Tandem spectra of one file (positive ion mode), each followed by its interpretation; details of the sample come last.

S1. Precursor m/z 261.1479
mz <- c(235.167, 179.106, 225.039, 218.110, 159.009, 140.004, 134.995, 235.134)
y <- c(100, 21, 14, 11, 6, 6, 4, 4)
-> Ion formula probably C16H21O3+. Another ion of the same compound would help confirm this. Some main peaks are unassigned, so the spectrum may be mixed. RT = 2.9 min

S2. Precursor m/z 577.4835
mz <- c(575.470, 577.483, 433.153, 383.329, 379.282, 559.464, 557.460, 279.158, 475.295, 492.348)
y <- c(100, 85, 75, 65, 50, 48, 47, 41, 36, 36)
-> Ion formula probably C36H65O5+. Some main peaks are unassigned, so the spectrum may be mixed. RT = 2.9 min

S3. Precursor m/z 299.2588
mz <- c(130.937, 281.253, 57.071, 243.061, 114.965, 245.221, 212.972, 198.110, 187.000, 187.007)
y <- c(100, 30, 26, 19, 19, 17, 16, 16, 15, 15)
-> Likely formula C18H34O3 ([M+H]+, ion C18H35O3+). Some main peaks are unassigned, so the spectrum may be mixed. RT = 2.9 min

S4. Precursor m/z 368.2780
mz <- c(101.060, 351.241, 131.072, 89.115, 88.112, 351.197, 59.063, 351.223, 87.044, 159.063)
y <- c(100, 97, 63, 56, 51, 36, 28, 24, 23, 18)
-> By mass alone: 88.112 C5H14N+, 87.044 C4H7O2+. Ranked ion formulas (unconfirmed): C21H38NO4+, score 0.24. RT = 3.0 min

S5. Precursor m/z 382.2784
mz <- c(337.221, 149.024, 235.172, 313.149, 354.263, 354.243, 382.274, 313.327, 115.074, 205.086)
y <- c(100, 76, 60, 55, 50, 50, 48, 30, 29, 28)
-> No annotation. RT = 3.1 min

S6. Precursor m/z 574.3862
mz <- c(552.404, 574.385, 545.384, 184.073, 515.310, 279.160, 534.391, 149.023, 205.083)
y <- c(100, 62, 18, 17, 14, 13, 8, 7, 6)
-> The ion is C28H58NNaO7P+. RT = 3.2 min

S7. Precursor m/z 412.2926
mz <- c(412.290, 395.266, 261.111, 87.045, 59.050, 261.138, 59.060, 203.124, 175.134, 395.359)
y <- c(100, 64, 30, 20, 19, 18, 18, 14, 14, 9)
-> Mass differences fit NH3 to 395.266. By mass alone: 87.045 C4H7O2+, 59.060 C2H7N2+. Ranked ion formulas (unconfirmed): C20H38N5O4+, score 0.15. RT = 3.4 min

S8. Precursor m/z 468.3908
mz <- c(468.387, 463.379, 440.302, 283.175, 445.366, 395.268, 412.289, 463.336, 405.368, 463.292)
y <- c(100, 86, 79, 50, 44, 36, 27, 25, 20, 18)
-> Ion formula probably C24H54NO7+. Some main peaks are unassigned, so the spectrum may be mixed. RT = 3.4 min

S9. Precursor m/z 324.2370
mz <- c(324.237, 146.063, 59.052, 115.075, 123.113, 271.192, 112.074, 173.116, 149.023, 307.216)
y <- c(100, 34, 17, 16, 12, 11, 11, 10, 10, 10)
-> No confident match or formula. RT = 3.5 min

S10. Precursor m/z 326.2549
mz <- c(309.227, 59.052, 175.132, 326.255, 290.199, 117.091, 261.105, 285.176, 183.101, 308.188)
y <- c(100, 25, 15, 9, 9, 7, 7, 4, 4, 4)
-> Mass differences fit NH3 to 309.227. RT = 3.5 min

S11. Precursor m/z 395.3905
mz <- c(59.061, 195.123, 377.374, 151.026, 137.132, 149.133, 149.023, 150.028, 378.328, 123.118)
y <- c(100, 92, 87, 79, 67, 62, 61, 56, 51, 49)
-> By mass alone: 149.133 C11H17+, 137.132 C10H17+, 123.118 C9H15+, 59.061 C2H7N2+. RT = 3.7 min

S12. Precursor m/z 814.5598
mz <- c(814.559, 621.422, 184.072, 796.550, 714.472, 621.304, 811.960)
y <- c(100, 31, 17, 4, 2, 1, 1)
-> Ion formula probably C44H81NO10P+. RT = 3.9 min

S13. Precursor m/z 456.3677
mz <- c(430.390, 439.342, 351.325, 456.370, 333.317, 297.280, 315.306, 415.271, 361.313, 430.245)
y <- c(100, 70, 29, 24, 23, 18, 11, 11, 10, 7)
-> Likely formula C26H46O5 ([M+NH4]+, ion C26H50NO5+). This scan alone may not settle the call. RT = 4.0 min.
Ranked candidates for C26H46O5 [M+NH4]+: 0.37 CCCCCCCCCCCCCCCCCC=C1CC(CO)(COC(C)=O)OC1=O | 0.63 other
Peaks: m/z 297.280 C19H37O2+ (C7H13NO3 lost) | m/z 315.306 C23H39+ (C3H11NO5 lost) | m/z 333.317 C23H41O+ (C3H9NO4 lost) | m/z 351.325 C23H43O2+ (C3H7NO3 lost) | m/z 439.342 C26H47O5+ (NH3 lost) | m/z 456.370 C26H50NO5+ (precursor)

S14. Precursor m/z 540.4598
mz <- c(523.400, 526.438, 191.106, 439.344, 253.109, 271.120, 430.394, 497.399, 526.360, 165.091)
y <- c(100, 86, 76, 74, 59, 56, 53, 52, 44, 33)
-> Unassigned. RT = 4.0 min

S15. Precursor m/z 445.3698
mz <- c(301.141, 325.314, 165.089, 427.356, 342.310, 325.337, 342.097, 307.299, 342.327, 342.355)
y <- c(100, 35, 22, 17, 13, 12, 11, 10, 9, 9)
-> Ion formula probably C29H49O3+. The call may need more than this one scan. Some main peaks are unassigned, so the spectrum may be mixed. RT = 4.0 min

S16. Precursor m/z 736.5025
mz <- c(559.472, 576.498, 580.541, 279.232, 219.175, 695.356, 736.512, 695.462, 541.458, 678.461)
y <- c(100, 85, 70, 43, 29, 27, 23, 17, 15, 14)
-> Ranked ion formulas (unconfirmed): C41H70NO10+, score 0.17. RT = 4.0 min

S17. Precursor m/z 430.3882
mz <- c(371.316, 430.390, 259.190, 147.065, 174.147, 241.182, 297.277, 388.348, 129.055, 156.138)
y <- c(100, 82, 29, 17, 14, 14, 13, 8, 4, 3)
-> Ranked ion formulas (unconfirmed): C25H52NO4+, score 0.59. Assuming C25H52NO4+: assigned ions: 371.316 C22H43O4+, 297.277 C19H37O2+, 259.190 C14H27O4+, 147.065 C6H11O4+. RT = 4.1 min

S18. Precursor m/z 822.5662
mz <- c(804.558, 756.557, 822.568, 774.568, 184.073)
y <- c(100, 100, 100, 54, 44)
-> Likely the lipid PC 38:6;O (C46H80NO9P, [M+H]+). RT = 4.3 min.
Peaks: m/z 184.073 C5H15NO4P+ | m/z 756.557 C42H79NO8P+ (C4H2O lost) | m/z 804.558 C46H79NO8P+ (H2O lost) | m/z 822.568 C46H81NO9P+ (precursor)

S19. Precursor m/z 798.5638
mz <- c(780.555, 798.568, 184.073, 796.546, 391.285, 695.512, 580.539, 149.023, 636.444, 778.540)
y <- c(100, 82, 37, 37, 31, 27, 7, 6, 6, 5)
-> Likely formula C44H80NO9P ([M+H]+, ion C44H81NO9P+). This scan alone may not settle the call. RT = 4.5 min.
Peaks: m/z 149.023 C8H5O3+ | m/z 184.073 C5H15NO4P+ | m/z 391.285 C24H39O4+ | m/z 780.555 C44H79NO8P+ (H2O lost) | m/z 798.568 C44H81NO9P+ (precursor)

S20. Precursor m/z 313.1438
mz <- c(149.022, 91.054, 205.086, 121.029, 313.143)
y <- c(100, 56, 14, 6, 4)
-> The ion is C19H21O4+. RT = 4.5 min

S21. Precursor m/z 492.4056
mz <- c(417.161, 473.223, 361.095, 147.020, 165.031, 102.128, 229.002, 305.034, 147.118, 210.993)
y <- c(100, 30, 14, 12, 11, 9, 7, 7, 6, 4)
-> By mass alone: 147.118 C11H15+, 102.128 C6H16N+. RT = 4.5 min

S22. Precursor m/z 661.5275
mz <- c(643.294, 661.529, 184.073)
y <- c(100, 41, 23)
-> The ion is C36H74N2O6P+. This scan alone may not settle the call. Some main peaks are unassigned, so the spectrum may be mixed. RT = 4.6 min

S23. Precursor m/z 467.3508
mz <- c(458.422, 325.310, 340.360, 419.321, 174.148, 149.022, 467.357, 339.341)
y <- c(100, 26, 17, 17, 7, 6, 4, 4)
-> Ion formula probably C29H48NaO3+. Another ion of the same compound would help confirm this. Some main peaks are unassigned, so the spectrum may be mixed. RT = 4.8 min

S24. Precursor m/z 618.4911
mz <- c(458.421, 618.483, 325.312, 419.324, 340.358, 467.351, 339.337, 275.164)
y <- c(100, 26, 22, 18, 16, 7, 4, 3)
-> Ranked ion formulas (unconfirmed): C34H69NO6P+, score 0.10. RT = 4.8 min

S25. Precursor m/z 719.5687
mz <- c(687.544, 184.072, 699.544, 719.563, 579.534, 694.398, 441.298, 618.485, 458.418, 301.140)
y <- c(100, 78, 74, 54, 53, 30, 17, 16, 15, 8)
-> Ranked ion formulas (unconfirmed): C39H80N2O7P+, score 0.09. RT = 4.9 min

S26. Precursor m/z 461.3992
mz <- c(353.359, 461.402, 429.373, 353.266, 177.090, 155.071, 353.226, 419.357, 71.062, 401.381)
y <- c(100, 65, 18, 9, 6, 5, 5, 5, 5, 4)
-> The ion is C30H53O3+. This scan alone may not settle the call. Some main peaks are unassigned, so the spectrum may be mixed. RT = 5.1 min

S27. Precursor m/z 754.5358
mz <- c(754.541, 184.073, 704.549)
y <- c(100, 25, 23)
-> Ion formula probably C42H77NO8P+. RT = 5.2 min.
Peaks: m/z 184.073 C5H15NO4P+ | m/z 754.541 C42H77NO8P+ (precursor)

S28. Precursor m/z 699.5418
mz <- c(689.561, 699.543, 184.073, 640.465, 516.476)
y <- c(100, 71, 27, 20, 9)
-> Ion formula probably C37H77N2NaO6P+. Another ion of the same compound would help confirm this. RT = 5.3 min

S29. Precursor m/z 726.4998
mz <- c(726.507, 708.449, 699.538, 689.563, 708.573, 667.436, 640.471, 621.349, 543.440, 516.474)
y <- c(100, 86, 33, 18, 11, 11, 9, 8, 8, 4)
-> Ion formula probably C38H74NNaO8P+. Another ion of the same compound would help confirm this. Some main peaks are unassigned, so the spectrum may be mixed. RT = 5.3 min

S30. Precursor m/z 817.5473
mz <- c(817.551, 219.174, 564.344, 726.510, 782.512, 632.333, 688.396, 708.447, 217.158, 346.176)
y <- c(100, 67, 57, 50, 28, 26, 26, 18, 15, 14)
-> Likely formula C48H69N3O7 ([M+NH4]+, ion C48H73N4O7+). Likely class: Benzene and substituted derivatives. RT = 5.3 min.
Ranked candidates for C48H69N3O7 [M+NH4]+: 0.12 CC(C)(C)c1cc(Cn2c(=O)n(Cc3cc(C(C)(C)C)c(O)c(C(C)(C)C)c3)c(=O)n(C(O)c3cc(C(C)(C)C)c(O)c(C(C)(C)C)c3)c2=O)cc(C(C)(C)C)c1O (in silico) | 0.04 CC(C)(C)c1cc(Cn2c(=O)n(Cc3cc(C(C)(C)C)c(O)c(C(C)(C)C)c3)c(=O)n(Cc3cc(C(C)(C)C)c(O)c(C(C)(C)CO)c3)c2=O)cc(C(C)(C)C)c1O (in silico) | 0.84 other
Peaks: m/z 217.158 C15H21O+ | m/z 219.174 C15H23O+ | m/z 346.176 C18H24N3O4+ | m/z 564.344 C33H46N3O5+ | m/z 632.333 C36H46N3O7+ (C12H27N lost) | m/z 688.396 C40H54N3O7+ (C8H19N lost) | m/z 726.510 C47H68NO5+ (CH5N3O2 lost) | m/z 782.512 C48H68N3O6+ (H2O + NH3 lost) | m/z 817.551 C48H73N4O7+ (precursor)

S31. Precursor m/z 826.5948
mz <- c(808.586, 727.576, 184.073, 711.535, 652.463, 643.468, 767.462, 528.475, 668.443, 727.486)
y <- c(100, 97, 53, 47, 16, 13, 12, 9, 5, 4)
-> Tentatively the lipid PC 38:4;O (C46H84NO9P, [M+H]+). RT = 5.3 min.
Peaks: m/z 184.073 C5H15NO4P+ | m/z 528.475 C35H62NO2+ | m/z 643.468 C36H68O7P+ (C10H17NO2 lost) | m/z 808.586 C46H83NO8P+ (H2O lost)

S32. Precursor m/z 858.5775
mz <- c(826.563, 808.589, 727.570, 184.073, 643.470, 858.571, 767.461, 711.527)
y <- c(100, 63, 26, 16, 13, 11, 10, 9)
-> Ion formula probably C50H76N5O7+. Another ion of the same compound would help confirm this. RT = 5.3 min

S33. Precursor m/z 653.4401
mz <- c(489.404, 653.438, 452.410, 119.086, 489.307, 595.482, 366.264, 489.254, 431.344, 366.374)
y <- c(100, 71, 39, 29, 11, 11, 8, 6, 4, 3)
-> Ion formula probably C40H61O7+. Another ion of the same compound would help confirm this. RT = 5.4 min

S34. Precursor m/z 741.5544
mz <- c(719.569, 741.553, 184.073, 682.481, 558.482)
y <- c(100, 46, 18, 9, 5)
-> Ion formula probably C39H79N2NaO7P+. Some main peaks are unassigned, so the spectrum may be mixed. RT = 5.5 min

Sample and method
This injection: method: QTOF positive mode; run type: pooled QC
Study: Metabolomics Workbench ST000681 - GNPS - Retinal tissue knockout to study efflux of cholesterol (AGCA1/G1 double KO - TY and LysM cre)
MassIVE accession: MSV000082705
